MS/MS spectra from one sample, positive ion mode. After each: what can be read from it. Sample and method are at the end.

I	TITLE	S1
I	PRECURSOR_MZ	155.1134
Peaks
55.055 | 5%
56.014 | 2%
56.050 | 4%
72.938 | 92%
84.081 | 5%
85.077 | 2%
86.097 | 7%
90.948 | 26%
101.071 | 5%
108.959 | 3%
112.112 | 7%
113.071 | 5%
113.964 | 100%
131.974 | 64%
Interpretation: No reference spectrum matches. No confident formula. It comes off at 9.8 min.

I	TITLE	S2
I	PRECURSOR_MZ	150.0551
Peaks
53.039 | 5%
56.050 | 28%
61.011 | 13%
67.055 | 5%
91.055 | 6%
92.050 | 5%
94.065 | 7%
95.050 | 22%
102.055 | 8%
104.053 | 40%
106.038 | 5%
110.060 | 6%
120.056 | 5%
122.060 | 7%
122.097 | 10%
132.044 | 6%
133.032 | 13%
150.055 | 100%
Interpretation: C8H8NO2+; most likely C8H7NO2 as [M+H]+. No structure assigned. It comes off at 6.0 min.

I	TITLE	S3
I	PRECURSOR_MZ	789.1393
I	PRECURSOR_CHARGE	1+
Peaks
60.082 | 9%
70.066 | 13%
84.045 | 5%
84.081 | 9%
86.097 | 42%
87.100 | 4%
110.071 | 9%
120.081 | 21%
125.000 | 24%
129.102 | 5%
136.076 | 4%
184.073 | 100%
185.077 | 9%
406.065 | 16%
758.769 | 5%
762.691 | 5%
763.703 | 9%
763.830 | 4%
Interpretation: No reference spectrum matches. No confident formula. Low-mass fragments fit 120.081 C8H10N+, 110.071 C5H8N3+, 86.097 C5H12N+, 84.081 C5H10N+, 70.066 C4H8N+, 60.082 C3H10N+. Often a marker: 120.081 (phenylalanine immonium); isomers are possible. It comes off at 5.7 min.

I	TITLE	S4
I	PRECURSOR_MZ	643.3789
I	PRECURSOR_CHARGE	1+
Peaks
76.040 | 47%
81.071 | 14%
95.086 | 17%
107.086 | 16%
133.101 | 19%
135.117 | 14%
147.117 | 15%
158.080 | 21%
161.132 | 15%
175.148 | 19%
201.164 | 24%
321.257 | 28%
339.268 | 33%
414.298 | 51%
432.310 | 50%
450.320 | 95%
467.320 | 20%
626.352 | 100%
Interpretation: C32H55N2O11+; most likely C32H51NO11 as [M+NH4]+. No structure assigned. Likely class: Steroids and steroid derivatives. Confidence 0.97. It comes off at 5.9 min.
Ranked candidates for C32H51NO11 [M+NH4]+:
  Glycochenodeoxycholic acid 3-glucuronide, CC(CCC(=O)NCC(=O)O)C1CCC2C3C(O)CC4CC(OC5OC(C(=O)O)C(O)C(O)C5O)CCC4(C)C3CCC12C (18%)
  other (82%)
Assigned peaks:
  201.164 C15H21+
  175.148 C13H19+
  161.132 C12H17+
  147.117 C11H15+
  135.117 C10H15+
  133.101 C10H13+
  107.086 C8H11+
  95.086 C7H11+
  81.071 C6H9+
  76.040 C2H6NO2+

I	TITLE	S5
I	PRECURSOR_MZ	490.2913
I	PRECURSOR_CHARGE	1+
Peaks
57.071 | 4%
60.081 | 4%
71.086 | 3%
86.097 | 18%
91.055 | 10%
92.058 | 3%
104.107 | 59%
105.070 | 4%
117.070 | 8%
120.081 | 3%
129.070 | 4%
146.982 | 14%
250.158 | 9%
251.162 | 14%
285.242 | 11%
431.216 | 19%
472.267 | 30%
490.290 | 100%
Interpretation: Tentatively the lipid LPC 14:0 (C22H46NO7P, [M+Na]+). Confidence 0.58. It comes off at 9.2 min.
Assigned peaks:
  490.290 C22H46NNaO7P+ precursor
  251.162 C13H24NaO3+
  250.158 C11H25NO3P+
  146.982 C2H5NaO4P+
  129.070 C10H9+
  120.081 C8H10N+
  117.070 C9H9+
  105.070 C8H9+
  104.107 C5H14NO+
  91.055 C7H7+
  86.097 C5H12N+
  71.086 C5H11+
  60.081 C3H10N+
  57.071 C4H9+

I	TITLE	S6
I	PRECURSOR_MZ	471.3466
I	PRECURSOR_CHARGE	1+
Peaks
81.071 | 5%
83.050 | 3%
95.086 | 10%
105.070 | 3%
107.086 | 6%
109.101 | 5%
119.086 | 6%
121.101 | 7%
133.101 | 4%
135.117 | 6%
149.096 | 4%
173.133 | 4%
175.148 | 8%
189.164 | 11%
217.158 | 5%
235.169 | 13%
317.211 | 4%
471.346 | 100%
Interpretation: Likely enoxolone, CC1(C(=O)O)CCC2(C)CCC3(C)C(=CC(=O)C4C5(C)CCC(O)C(C)(C)C5CCC43C)C2C1 (C30H46O4, [M+H]+). Likely class: Prenol lipids. Confidence 0.85. It comes off at 12.0 min.
Ranked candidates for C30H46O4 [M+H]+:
  enoxolone, CC1(C(=O)O)CCC2(C)CCC3(C)C(=CC(=O)C4C5(C)CCC(O)C(C)(C)C5CCC43C)C2C1 (85%)
  other (15%)
Assigned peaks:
  471.346 C30H47O4+ precursor
  217.158 C15H21O+
  189.164 C14H21+
  175.148 C13H19+
  173.133 C13H17+
  149.096 C10H13O+
  135.117 C10H15+
  133.101 C10H13+
  121.101 C9H13+
  119.086 C9H11+
  109.101 C8H13+
  107.086 C8H11+
  105.070 C8H9+
  95.086 C7H11+
  83.050 C5H7O+
  81.071 C6H9+

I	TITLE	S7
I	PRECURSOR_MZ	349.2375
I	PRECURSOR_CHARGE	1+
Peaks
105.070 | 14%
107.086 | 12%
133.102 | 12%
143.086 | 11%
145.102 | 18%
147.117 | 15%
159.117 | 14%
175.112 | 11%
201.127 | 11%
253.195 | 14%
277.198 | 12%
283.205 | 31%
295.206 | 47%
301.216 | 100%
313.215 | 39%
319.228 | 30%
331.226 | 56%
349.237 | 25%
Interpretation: The ion is C21H33O4+. It comes off at 5.6 min.

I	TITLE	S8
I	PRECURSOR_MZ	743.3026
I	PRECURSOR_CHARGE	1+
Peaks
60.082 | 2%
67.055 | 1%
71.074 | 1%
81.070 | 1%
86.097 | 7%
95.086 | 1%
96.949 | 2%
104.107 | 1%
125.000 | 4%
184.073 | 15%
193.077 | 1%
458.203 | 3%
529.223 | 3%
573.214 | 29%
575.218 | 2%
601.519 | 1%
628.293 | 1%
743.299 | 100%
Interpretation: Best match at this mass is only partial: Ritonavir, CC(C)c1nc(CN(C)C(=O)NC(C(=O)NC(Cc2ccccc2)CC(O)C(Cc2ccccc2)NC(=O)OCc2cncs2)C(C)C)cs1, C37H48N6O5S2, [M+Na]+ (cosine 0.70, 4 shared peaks). No confident formula. Low-mass fragments fit 86.097 C5H12N+, 60.082 C3H10N+. It comes off at 9.5 min.

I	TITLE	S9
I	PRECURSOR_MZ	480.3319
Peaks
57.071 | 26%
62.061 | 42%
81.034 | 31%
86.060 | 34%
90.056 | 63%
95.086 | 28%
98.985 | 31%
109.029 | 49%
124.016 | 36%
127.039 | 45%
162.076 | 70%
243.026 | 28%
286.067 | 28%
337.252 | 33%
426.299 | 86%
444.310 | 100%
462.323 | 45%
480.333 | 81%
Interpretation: The ion is C27H46NO6+. Likely class: Steroids and steroid derivatives. Confidence 0.99. It comes off at 7.1 min.
Assigned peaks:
  480.333 C27H46NO6+ precursor
  462.323 C27H44NO5+
  426.299 C24H42O6+•
  162.076 C6H12NO4+
  127.039 C6H7O3+
  124.016 C6H4O3+•
  109.029 C6H5O2+
  95.086 C7H11+
  90.056 C3H8NO2+
  86.060 C4H8NO+
  81.034 C5H5O+
  62.061 C2H8NO+
  57.071 C4H9+

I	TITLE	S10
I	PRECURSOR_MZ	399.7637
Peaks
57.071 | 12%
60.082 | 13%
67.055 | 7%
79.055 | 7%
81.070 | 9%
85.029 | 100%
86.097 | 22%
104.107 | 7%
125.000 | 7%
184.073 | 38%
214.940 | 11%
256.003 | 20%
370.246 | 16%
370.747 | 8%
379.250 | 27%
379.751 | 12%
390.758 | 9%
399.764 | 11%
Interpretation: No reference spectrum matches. No confident formula. Low-mass fragments fit 104.107 C5H14NO+, 86.097 C5H12N+, 85.029 C4H5O2+, 81.070 C6H9+, 79.055 C6H7+. Often a marker: 85.029 (the acylcarnitine marker); isomers are possible. It comes off at 10.2 min.

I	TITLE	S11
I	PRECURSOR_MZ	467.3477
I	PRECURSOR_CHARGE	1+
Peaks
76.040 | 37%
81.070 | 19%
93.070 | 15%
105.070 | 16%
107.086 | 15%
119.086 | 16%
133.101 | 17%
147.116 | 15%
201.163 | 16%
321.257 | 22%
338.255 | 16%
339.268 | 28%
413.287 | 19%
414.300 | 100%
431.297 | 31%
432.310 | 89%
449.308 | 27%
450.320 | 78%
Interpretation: The ion is C26H47N2O5+. Another ion of the same compound would help confirm this. It comes off at 6.7 min.

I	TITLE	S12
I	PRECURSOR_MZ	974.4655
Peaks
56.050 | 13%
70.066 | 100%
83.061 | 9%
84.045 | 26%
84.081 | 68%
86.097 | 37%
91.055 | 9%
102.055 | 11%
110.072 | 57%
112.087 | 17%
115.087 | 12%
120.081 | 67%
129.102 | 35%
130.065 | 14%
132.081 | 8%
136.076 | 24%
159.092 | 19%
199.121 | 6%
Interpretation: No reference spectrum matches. No confident formula. Low-mass fragments fit 136.076 C8H10NO+, 132.081 C9H10N+, 130.065 C9H8N+, 129.102 C6H13N2O+, 120.081 C8H10N+, 115.087 C5H11N2O+, 112.087 C5H10N3+, 110.072 C5H8N3+, 102.055 C4H8NO2+, 91.055 C7H7+, 86.097 C5H12N+, 84.081 C5H10N+, 84.045 C4H6NO+, 83.061 C4H7N2+, 70.066 C4H8N+. Often a marker: 136.076 (tyrosine immonium), 120.081 (phenylalanine immonium), 110.072 (histidine immonium); isomers are possible. It comes off at 5.5 min.

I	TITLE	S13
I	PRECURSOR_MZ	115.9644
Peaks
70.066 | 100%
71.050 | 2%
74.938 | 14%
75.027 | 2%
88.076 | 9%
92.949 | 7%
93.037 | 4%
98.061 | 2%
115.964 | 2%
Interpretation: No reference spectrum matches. No confident formula. It comes off at 18.0 min.

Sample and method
Organism: Homo sapiens
Study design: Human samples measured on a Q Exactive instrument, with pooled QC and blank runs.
Method: Q Exactive
Study: data grenoble-08-06-2020-blabla
Repository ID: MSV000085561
